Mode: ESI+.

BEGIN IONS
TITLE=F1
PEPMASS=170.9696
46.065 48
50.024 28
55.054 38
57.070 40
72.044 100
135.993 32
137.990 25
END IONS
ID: Unassigned. RT = 7.2 min CE 50.

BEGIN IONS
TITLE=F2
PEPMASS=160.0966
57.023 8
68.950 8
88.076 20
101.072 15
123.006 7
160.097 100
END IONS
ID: Likely formula C7H13NO3 ([M+H]+, ion C7H14NO3+). The spectrum may be mixed. RT = 7.2 min CE 50.

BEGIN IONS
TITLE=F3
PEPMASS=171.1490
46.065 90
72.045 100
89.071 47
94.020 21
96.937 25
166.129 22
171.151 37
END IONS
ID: Likely 3-Cyclohexyl-1,1-dimethylurea, CN(C)C(=O)NC1CCCCC1 (C9H18N2O, [M+H]+). Likely class: Organic carbonic acids and derivatives. Estimated probability 0.88. RT = 7.2 min CE 50.
Peak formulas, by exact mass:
- 46.065 C2H8N+
- 72.045 C3H6NO+ (C6H13N lost)
- 89.071 C3H9N2O+ (C6H10 lost)
- 171.151 C9H19N2O+ precursor
Chance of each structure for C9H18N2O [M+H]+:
- 3-Cyclohexyl-1,1-dimethylurea, CN(C)C(=O)NC1CCCCC1: 88%
- none of these: 12%

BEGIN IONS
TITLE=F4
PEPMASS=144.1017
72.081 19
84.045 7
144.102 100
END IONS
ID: Ion formula C7H14NO2+; adduct and structure open. This scan alone may not settle the call. Estimated probability 0.97. The spectrum may be mixed. RT = 7.2 min CE 50.
Peak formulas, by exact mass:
- 72.081 C4H10N+ (C3H4O2 lost)
- 84.045 C4H6NO+ (C3H8O lost)
- 144.102 C7H14NO2+ precursor

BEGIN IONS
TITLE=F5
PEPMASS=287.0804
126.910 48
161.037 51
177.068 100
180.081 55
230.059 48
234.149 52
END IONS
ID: Tentative composition C9H21O6P2+. This scan alone may not settle the call. The spectrum may be mixed. RT = 7.2 min CE 50.

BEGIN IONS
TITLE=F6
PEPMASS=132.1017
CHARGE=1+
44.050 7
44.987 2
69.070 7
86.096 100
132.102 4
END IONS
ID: Likely Leucine, CC(C)CC(N)C(=O)O or a close isomer (C6H13NO2, [M+H]+). Likely class: Carboxylic acids and derivatives. Estimated probability 0.82. RT = 7.2 min CE 50.
Peak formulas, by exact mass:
- 44.050 C2H6N+ (C4H8O2 lost)
- 69.070 C5H9+ (CH5NO2 lost)
- 86.096 C5H12N+ (CH2O2 lost)
- 132.102 C6H14NO2+ precursor
Chance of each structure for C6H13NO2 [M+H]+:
- Leucine, CC(C)CC(N)C(=O)O: 82%
- none of these: 18%

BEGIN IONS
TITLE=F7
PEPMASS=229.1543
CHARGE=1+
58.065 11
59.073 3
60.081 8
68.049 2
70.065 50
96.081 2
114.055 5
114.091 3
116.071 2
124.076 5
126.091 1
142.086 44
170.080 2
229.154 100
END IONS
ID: [M]+ of C11H21N2O3; best candidate, uncertain: Tmap, CC(C(=O)N1CCCC1C(=O)[O-])[N+](C)(C)C. Likely class: Carboxylic acids and derivatives. Estimated probability 0.70. RT = 7.2 min CE 50.
Peak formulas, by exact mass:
- 58.065 C3H8N+
- 60.081 C3H10N+
- 70.065 C4H8N+
- 96.081 C6H10N+
- 114.055 C5H8NO2+
- 114.091 C6H12NO+
- 124.076 C7H10NO+
- 142.086 C7H12NO2+ (C4H9NO lost)
- 229.154 C11H21N2O3+ precursor
Chance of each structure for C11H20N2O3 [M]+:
- Tmap, CC(C(=O)N1CCCC1C(=O)[O-])[N+](C)(C)C: 70%
- none of these: 30%

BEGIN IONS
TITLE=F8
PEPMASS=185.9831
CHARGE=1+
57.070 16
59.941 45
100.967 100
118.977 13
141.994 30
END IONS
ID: Reads as inorganic or metal-containing ion. Estimated probability 0.80. RT = 7.2 min CE 50.

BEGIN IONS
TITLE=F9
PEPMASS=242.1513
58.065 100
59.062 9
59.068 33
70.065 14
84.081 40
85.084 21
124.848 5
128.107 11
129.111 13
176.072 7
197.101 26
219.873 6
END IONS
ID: Small ions: 128.107 C7H14NO+, 84.081 C5H10N+, 70.065 C4H8N+, 58.065 C3H8N+. Often a marker: 84.081 (lysine or pipecolate immonium); isomers are possible. The spectrum may be mixed. RT = 7.2 min CE 50.

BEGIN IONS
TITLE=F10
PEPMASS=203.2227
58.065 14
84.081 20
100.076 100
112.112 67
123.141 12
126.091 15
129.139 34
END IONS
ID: Ion formula C10H27N4+; adduct and structure open. This scan alone may not settle the call. RT = 7.2 min CE 50.

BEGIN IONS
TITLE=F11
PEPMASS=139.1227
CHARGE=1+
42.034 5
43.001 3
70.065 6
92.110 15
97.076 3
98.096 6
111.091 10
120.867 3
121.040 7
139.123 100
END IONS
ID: Ion formula C8H15N2+; adduct and structure open. Estimated probability 1.00. RT = 7.2 min CE 50.
Peak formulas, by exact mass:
- 42.034 C2H4N+ (C6H11N lost)
- 70.065 C4H8N+ (C4H7N lost)
- 97.076 C5H9N2+ (C3H6 lost)
- 98.096 C6H12N+ (C2H3N lost)
- 111.091 C6H11N2+ (C2H4 lost)
- 139.123 C8H15N2+ precursor

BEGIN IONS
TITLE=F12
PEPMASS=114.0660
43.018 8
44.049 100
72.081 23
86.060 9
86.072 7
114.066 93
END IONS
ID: Likely Creatinine, CN1CC(=O)NC1=N (C4H7N3O, [M+H]+). Likely class: Carboxylic acids and derivatives. Estimated probability 0.87. RT = 7.2 min CE 50.
Peak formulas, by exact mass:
- 43.018 C2H3O+ (C2H5N3 lost)
- 44.049 C2H6N+ (C2H2N2O lost)
- 86.072 C3H8N3+ (CO lost)
- 114.066 C4H8N3O+ precursor
Chance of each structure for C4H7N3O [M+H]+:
- Creatinine, CN1CC(=O)NC1=N: 87%
- none of these: 13%

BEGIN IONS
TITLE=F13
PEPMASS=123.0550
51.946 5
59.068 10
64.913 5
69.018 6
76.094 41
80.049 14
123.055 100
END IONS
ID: Tentative composition C6H7N2O+. RT = 7.2 min CE 50.

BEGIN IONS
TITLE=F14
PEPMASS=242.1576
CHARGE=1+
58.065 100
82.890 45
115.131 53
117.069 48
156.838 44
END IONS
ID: Ion formula C12H21N2O3+; adduct and structure open. The selected precursor is its M+1 isotope peak. RT = 7.2 min CE 50.

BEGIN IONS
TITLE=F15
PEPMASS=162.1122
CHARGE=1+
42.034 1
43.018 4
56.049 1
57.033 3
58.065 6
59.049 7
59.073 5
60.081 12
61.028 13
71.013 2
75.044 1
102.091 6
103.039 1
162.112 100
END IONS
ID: [M]+ of C7H16NO3; best candidate, uncertain: (2-hydroxy-3-methoxy-3-oxopropyl)-trimethylazanium, COC(=O)C(O)C[N+](C)(C)C. Likely class: Organonitrogen compounds. Estimated probability 0.56. RT = 7.2 min CE 50.
Peak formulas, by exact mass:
- 42.034 C2H4N+
- 43.018 C2H3O+
- 56.049 C3H6N+
- 57.033 C3H5O+
- 58.065 C3H8N+
- 59.049 C3H7O+
- 60.081 C3H10N+
- 61.028 C2H5O2+
- 71.013 C3H3O2+ (C4H13NO lost)
- 75.044 C3H7O2+ (C4H9NO lost)
- 102.091 C5H12NO+ (C2H4O2 lost)
- 103.039 C4H7O3+ (C3H9N lost)
- 162.112 C7H16NO3+ precursor
Chance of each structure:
- (2-hydroxy-3-methoxy-3-oxopropyl)-trimethylazanium, COC(=O)C(O)C[N+](C)(C)C as [M]+: 56%
- (2-carboxy-2-methoxyethyl)-trimethylazanium, COC(C[N+](C)(C)C)C(=O)[O-] as [M]+: 19%
- Carnitine, C[N+](C)(C)CC(O)CC(=O)O as [M]+: 5%
- none of these: 20%

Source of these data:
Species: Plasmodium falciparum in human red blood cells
Instrument: Thermo Orbitrap Exploris 240
Sample: dose: 41 µM; strain: PfD7-GFP; time: 12 h; health: infected; material: red blood cells; chromatography: HILIC; Atlantis Premier BEH Z-HILIC (100 x 2.1mm, 1.7um)
Study: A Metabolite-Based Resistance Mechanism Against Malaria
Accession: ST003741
